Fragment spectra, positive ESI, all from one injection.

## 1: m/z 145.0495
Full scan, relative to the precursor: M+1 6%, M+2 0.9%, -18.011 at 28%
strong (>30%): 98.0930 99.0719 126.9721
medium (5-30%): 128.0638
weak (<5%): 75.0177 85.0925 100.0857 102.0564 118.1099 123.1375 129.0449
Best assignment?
Tentative composition C6H9O4+. A better scan would help confirm this. Some main peaks are unassigned, so the spectrum may be mixed. tR 486 s. CE 35.

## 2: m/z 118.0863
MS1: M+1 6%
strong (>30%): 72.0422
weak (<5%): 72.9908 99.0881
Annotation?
The ion is C5H12NO2+. Some main peaks are unassigned, so the spectrum may be mixed. tR 487 s. CE 35.

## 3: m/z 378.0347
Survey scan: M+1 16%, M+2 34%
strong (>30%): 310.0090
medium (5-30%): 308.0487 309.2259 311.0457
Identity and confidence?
Reads as inorganic or metal-containing ion. A better scan would help confirm this. Confidence 0.78. tR 488 s. CE 35.

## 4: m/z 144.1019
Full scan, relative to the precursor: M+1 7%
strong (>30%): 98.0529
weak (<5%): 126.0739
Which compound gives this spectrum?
Tentative composition C7H14NO2+. Some main peaks are unassigned, so the spectrum may be mixed. tR 489 s. CE 35.

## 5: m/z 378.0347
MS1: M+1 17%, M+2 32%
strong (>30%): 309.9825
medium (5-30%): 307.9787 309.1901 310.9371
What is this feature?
Reads as inorganic or metal-containing ion. A better scan would help confirm this. Confidence 0.78. tR 490 s. CE 35.

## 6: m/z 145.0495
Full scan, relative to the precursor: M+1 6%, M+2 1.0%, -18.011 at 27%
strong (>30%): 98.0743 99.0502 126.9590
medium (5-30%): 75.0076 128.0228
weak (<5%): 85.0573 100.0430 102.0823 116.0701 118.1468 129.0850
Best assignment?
Tentative composition C6H9O4+. A better scan would help confirm this. Some main peaks are unassigned, so the spectrum may be mixed. tR 490 s. CE 35.

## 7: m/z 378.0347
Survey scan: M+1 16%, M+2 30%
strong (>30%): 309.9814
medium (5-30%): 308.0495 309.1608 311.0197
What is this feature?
Reads as inorganic or metal-containing ion. A better scan would help confirm this. Confidence 0.78. tR 492 s. CE 35.

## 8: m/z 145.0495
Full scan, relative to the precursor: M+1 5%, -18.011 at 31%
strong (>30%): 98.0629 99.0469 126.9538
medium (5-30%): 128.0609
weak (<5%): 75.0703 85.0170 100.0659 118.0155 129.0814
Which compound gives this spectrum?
The ion is C6H9O4+. A better scan would help confirm this. Some main peaks are unassigned, so the spectrum may be mixed. tR 492 s. CE 35.

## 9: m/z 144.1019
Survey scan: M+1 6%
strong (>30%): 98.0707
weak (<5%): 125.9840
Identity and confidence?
Tentative composition C7H14NO2+. Some main peaks are unassigned, so the spectrum may be mixed. tR 493 s. CE 35.

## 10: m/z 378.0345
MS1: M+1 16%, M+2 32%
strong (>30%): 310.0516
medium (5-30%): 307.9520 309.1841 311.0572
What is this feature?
Reads as inorganic or metal-containing ion. A better scan would help confirm this. Confidence 0.78. tR 494 s. CE 35.

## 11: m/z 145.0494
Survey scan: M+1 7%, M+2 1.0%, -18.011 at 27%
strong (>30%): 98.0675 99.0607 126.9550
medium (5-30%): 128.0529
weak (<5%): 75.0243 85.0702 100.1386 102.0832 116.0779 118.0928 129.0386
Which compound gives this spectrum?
The ion is C6H9O4+. A better scan would help confirm this. Some main peaks are unassigned, so the spectrum may be mixed. tR 494 s. CE 35.

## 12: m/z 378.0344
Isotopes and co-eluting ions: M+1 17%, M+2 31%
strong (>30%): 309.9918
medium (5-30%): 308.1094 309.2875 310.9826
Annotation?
Reads as inorganic or metal-containing ion. A better scan would help confirm this. Confidence 0.78. tR 496 s. CE 35.

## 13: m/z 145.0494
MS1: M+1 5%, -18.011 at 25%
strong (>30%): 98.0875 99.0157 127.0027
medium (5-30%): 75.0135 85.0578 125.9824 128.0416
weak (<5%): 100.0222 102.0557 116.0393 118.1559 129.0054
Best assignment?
The ion is C6H9O4+. A better scan would help confirm this. Some main peaks are unassigned, so the spectrum may be mixed. tR 496 s. CE 35.

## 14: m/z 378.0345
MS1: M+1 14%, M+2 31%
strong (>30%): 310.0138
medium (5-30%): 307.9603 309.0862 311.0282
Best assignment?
Reads as inorganic or metal-containing ion. A better scan would help confirm this. Confidence 0.78. tR 498 s. CE 35.

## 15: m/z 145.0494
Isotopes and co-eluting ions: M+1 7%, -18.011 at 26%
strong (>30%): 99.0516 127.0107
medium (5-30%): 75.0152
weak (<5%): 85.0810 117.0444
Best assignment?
Tentative composition C6H9O4+. A better scan would help confirm this. Some main peaks are unassigned, so the spectrum may be mixed. tR 498 s. CE 35.

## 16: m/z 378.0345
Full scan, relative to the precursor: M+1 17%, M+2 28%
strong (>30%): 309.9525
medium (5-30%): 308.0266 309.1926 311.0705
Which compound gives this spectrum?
Reads as inorganic or metal-containing ion. A better scan would help confirm this. Confidence 0.78. tR 500 s. CE 35.

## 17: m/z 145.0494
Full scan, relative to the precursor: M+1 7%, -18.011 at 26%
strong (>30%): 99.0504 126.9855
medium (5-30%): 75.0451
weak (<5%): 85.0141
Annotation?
Tentative composition C6H9O4+. A better scan would help confirm this. Some main peaks are unassigned, so the spectrum may be mixed. tR 500 s. CE 35.

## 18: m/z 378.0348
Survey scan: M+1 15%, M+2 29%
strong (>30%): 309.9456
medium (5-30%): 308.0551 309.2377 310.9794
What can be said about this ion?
Reads as inorganic or metal-containing ion. Confidence 0.80. tR 502 s. CE 35.

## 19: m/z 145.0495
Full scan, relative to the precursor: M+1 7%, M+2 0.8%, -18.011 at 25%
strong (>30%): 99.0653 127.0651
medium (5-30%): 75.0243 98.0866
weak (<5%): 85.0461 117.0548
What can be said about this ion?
Tentative composition C6H9O4+. A better scan would help confirm this. Some main peaks are unassigned, so the spectrum may be mixed. tR 502 s. CE 35.

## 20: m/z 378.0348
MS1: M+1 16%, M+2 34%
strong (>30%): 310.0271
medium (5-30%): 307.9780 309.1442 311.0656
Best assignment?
Reads as inorganic or metal-containing ion. A better scan would help confirm this. Confidence 0.78. tR 504 s. CE 35.

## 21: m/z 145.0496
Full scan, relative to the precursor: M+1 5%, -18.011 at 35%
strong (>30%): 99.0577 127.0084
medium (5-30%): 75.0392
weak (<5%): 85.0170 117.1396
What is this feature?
Tentative composition C6H9O4+. A better scan would help confirm this. Some main peaks are unassigned, so the spectrum may be mixed. tR 504 s. CE 35.

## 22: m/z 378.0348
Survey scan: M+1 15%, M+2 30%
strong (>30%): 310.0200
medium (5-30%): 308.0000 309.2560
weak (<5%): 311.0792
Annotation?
Reads as inorganic or metal-containing ion. A better scan would help confirm this. Confidence 0.78. tR 505 s. CE 35.

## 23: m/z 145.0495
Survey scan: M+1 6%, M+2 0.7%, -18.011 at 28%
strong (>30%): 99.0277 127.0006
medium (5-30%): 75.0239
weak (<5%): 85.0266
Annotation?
Tentative composition C6H9O4+. Some main peaks are unassigned, so the spectrum may be mixed. tR 506 s. CE 35.

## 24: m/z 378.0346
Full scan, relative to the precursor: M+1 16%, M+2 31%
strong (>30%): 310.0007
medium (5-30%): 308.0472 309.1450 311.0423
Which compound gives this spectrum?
Reads as inorganic or metal-containing ion. A better scan would help confirm this. Confidence 0.78. tR 507 s. CE 35.

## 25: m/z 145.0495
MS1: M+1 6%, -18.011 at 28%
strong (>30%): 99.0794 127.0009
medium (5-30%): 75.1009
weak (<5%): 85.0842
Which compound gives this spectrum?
Tentative composition C6H9O4+. Some main peaks are unassigned, so the spectrum may be mixed. tR 508 s. CE 35.

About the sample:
Listed for the study as a whole: Jatropha curcas, blank sample
Instrument: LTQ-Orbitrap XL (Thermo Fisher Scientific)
Sample: organism: Jatropha curcas; dev stage: stage 1 (female flower-buds); tissue: fruit; isolate: KDRI2022_SE15_JC0001
Data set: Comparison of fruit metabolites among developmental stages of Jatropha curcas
